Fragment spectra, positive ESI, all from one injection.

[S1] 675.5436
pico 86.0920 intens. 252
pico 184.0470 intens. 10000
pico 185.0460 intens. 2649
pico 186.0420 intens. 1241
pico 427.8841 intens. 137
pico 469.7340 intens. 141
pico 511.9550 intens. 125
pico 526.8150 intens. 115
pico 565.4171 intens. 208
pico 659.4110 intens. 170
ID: Tentative composition C37H76N2O6P+. Elutes at 1372 s.

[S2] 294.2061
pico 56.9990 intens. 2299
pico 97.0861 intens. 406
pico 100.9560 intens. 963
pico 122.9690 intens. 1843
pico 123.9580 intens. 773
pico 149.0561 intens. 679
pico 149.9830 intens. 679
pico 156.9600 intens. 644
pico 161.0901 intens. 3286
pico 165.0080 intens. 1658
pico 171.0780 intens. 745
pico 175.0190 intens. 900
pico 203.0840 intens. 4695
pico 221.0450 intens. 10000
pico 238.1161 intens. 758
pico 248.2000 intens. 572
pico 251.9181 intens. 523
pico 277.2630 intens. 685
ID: Tentative composition C17H28NO3+. Some main peaks are unassigned, so the spectrum may be mixed. Elutes at 1372 s.

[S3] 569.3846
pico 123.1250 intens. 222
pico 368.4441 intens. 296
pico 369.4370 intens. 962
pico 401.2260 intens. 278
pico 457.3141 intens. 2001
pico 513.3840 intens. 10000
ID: Tentative composition C30H58NaO6S+. This ion alone may not settle the call. Some main peaks are unassigned, so the spectrum may be mixed. Elutes at 1372 s.

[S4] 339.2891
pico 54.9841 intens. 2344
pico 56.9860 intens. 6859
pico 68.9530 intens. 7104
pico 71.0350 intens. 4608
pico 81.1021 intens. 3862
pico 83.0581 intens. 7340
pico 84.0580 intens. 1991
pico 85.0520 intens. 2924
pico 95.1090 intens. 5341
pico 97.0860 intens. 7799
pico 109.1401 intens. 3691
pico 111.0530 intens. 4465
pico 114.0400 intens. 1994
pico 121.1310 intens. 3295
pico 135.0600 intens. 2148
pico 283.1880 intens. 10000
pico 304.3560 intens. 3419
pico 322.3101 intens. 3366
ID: No formula scored well. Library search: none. Elutes at 1373 s.

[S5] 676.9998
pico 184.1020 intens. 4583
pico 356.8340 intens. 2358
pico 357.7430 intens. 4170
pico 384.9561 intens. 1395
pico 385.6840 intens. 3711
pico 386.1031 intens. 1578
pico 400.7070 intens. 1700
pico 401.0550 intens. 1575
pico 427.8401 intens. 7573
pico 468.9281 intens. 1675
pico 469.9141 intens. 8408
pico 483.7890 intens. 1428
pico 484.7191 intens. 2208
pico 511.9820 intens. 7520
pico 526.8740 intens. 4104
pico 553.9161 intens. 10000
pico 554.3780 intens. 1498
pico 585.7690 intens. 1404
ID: Reads as inorganic or metal-containing ion. Estimated probability 0.65. Elutes at 1373 s.

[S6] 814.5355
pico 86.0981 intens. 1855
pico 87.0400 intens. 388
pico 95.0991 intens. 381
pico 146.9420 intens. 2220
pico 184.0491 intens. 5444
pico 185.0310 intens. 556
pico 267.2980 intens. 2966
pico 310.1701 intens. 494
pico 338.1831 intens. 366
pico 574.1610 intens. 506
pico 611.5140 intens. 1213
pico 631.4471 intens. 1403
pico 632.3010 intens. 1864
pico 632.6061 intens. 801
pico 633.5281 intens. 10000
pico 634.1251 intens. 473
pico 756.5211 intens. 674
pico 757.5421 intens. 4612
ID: Composition C45H78NNaO8P+; not identified further. This scan alone may not settle the call. Elutes at 1373 s.

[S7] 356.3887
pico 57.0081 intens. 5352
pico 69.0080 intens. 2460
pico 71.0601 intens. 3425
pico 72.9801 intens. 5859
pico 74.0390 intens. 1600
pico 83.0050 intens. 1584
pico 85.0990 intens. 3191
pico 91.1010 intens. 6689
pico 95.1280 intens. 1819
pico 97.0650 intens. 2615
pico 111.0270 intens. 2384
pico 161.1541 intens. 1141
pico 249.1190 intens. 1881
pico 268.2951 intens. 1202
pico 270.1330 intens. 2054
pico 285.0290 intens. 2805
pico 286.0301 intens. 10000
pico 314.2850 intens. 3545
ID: No formula scored well. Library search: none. Elutes at 1374 s.

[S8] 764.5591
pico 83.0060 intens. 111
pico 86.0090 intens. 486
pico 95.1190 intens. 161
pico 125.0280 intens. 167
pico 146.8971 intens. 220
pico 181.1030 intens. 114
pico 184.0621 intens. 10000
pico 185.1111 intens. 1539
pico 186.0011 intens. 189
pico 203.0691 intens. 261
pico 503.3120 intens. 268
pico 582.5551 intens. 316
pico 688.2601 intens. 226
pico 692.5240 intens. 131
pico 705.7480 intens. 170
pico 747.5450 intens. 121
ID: Tentative composition C44H79NO7P+. Elutes at 1374 s.

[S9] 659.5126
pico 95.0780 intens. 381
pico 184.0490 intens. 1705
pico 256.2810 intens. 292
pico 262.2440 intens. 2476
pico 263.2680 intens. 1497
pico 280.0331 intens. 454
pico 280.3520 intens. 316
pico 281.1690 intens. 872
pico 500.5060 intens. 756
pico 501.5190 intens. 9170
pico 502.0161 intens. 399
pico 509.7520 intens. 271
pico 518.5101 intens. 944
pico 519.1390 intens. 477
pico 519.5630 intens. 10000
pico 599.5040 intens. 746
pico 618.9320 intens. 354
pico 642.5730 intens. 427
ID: Composition C36H72N2O6P+; not identified further. This scan alone may not settle the call. Elutes at 1375 s.

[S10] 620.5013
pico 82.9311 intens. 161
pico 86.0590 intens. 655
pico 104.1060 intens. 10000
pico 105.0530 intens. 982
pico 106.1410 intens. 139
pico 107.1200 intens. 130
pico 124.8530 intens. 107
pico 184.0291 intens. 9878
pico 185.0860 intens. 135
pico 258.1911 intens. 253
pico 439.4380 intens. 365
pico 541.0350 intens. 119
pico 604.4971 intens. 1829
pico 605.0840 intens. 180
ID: Tentatively the lipid LPC O-26:1 (C34H70NO6P, [M+H]+). Elutes at 1375 s.

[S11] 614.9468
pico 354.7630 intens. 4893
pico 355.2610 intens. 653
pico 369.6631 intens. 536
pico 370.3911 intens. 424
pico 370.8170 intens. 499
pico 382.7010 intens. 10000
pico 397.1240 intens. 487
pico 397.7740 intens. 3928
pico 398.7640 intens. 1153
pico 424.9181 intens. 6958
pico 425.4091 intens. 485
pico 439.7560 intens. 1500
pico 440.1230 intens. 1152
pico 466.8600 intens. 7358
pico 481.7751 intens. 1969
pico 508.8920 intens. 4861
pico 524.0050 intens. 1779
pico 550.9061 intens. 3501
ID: Reads as inorganic or metal-containing ion. Estimated probability 0.65. Elutes at 1375 s.

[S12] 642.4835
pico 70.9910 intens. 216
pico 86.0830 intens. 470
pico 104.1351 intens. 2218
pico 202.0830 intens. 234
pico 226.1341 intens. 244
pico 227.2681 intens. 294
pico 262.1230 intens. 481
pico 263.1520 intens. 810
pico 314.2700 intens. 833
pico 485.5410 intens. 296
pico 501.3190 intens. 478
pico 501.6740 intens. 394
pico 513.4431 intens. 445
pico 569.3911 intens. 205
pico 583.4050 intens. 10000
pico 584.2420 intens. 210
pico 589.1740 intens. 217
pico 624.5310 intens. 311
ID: Tentative composition C34H70NNaO6P+. This ion alone may not settle the call. Elutes at 1375 s.

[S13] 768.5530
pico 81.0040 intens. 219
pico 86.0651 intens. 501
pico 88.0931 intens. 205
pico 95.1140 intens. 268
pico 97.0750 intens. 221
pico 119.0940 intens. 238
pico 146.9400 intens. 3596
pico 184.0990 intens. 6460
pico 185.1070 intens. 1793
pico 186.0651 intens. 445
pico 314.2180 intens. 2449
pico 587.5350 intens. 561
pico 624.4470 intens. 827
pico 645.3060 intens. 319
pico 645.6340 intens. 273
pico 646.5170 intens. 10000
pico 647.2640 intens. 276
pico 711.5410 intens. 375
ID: Tentative composition C43H79NO8P+. Elutes at 1375 s.

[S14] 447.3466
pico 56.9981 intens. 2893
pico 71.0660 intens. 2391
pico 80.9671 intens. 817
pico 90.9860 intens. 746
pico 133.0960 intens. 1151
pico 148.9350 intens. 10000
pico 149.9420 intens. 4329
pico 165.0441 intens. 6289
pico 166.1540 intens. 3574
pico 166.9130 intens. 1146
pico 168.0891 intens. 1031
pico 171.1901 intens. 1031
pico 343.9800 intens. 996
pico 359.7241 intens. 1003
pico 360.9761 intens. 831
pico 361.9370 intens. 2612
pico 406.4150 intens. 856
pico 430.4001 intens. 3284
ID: Tentative composition C28H47O4+. Some main peaks are unassigned, so the spectrum may be mixed. Elutes at 1375 s.

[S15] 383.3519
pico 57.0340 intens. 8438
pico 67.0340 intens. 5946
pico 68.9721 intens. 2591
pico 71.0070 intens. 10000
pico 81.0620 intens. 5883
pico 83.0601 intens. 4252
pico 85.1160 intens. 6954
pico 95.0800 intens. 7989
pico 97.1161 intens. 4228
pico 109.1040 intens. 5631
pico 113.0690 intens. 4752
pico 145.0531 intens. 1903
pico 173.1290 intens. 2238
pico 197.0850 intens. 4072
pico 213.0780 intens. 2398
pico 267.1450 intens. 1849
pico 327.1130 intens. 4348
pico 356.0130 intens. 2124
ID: Tentative composition C24H47O3+. Elutes at 1375 s.

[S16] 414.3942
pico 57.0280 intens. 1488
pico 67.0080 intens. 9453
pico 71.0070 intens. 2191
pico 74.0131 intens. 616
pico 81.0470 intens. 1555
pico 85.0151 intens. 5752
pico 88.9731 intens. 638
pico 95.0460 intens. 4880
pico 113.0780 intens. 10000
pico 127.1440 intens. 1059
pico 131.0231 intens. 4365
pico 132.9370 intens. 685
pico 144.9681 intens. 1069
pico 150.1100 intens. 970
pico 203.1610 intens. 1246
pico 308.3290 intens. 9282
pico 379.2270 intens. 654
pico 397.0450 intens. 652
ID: Tentative composition C25H52NO3+. Some main peaks are unassigned, so the spectrum may be mixed. Elutes at 1376 s.

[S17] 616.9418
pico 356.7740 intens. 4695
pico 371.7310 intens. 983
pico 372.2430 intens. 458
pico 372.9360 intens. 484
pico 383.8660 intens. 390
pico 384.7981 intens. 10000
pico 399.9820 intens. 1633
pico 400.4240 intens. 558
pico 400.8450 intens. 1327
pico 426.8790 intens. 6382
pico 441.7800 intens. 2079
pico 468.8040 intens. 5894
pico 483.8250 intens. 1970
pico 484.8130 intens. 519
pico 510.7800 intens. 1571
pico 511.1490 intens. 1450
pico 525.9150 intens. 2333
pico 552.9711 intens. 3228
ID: Reads as inorganic or metal-containing ion. Estimated probability 0.65. Elutes at 1377 s.

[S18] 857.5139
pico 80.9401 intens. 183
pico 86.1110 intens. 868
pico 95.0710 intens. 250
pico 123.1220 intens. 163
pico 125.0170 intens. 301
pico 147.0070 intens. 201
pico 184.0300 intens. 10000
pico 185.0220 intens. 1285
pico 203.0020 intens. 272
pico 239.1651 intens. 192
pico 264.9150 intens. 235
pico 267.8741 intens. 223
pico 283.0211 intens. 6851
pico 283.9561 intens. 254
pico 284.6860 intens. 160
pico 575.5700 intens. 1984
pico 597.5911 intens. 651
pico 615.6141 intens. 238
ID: Tentatively the lipid PI 34:2 (C43H79O13P, [M+Na]+). Estimated probability 0.57. Elutes at 1377 s.
Fragment ions: 575.5700 = C37H76NaO2+

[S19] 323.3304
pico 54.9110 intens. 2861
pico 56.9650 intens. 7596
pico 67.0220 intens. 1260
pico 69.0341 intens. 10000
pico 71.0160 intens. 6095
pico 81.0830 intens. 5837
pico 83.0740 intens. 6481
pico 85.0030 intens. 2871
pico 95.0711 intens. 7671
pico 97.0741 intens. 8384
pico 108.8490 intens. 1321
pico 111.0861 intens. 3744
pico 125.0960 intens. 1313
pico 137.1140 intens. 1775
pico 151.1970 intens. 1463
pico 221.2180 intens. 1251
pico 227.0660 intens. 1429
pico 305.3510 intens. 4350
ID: No formula scored well. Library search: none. Elutes at 1377 s.

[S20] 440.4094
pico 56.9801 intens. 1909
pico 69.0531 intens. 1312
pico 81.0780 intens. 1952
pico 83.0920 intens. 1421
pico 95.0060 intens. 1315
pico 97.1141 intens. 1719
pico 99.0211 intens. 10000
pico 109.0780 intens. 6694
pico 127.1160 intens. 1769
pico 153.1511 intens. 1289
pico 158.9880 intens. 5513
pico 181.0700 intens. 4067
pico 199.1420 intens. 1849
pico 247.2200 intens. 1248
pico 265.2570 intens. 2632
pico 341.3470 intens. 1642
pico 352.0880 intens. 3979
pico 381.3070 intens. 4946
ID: Tentative composition C27H54NO3+. This scan alone may not settle the call. Some main peaks are unassigned, so the spectrum may be mixed. Elutes at 1377 s.

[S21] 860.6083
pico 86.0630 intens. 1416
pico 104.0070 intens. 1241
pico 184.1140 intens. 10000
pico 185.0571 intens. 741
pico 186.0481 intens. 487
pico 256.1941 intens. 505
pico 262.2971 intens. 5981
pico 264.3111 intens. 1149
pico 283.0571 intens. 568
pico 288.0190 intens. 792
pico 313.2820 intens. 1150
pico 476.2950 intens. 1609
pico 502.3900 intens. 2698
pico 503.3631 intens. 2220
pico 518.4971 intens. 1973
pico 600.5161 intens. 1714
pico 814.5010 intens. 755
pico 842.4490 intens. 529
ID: Tentative composition C46H86NO13+. This scan alone may not settle the call. Some main peaks are unassigned, so the spectrum may be mixed. Elutes at 1377 s.

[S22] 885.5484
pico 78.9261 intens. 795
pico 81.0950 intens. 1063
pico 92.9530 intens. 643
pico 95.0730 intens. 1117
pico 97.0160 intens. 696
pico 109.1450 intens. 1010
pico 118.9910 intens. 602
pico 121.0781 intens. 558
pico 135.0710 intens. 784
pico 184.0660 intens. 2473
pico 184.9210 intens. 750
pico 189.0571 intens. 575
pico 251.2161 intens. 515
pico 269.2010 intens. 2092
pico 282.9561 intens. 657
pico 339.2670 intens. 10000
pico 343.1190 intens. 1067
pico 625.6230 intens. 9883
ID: Tentative composition C47H82O13P+. This scan alone may not settle the call. Elutes at 1378 s.

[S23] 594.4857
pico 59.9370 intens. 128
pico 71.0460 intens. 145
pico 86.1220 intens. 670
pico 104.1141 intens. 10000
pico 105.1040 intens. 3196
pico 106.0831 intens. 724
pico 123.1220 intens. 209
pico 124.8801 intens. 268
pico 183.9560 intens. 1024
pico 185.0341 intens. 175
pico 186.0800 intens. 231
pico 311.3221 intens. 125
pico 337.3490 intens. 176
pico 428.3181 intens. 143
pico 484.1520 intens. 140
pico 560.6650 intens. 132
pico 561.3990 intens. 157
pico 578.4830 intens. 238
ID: Tentative composition C32H69NO6P+. This scan alone may not settle the call. Some main peaks are unassigned, so the spectrum may be mixed. Elutes at 1379 s.

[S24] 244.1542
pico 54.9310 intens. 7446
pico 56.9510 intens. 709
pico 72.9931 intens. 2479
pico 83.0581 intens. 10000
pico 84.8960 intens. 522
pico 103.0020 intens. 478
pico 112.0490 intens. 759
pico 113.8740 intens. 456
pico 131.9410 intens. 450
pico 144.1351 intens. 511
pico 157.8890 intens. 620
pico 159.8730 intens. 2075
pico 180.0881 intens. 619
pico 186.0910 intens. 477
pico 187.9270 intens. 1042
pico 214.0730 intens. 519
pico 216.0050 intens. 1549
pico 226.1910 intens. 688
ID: Tentative composition C12H22NO4+. This scan alone may not settle the call. Elutes at 1380 s.

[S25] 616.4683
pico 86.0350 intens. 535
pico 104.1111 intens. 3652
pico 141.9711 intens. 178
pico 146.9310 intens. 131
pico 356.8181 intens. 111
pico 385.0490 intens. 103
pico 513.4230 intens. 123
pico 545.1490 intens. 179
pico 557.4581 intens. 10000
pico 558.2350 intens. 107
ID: Composition C32H68NNaO6P+; not identified further. This ion alone may not settle the call. Elutes at 1381 s.

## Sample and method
Organism: Homo sapiens
Acquired on: Orbitrap Eclipse
Sample metadata: method: MS/MS in quadrupole linear ion trap; material: plasma (NIST SRM 1950 reference material)
Data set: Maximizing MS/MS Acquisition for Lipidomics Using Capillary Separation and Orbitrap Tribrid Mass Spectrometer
Tags: lipidomics, nanoLC, tribrid instrument
